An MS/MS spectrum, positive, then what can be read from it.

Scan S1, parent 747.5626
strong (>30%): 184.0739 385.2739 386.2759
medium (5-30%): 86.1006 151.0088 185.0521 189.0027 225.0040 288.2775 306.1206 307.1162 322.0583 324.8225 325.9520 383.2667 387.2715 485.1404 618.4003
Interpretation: Tentative composition C40H80N2O8P+. Confidence 0.57. Retention 10.3 min.
Peak assignments: 385.2739 C25H37O3+; 383.2667 C17H40N2O5P+; 184.0739 C5H15NO4P+

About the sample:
Mass spectrometer: maXis 4G
Run type: blank
Study: Nobel twin study blood plasma
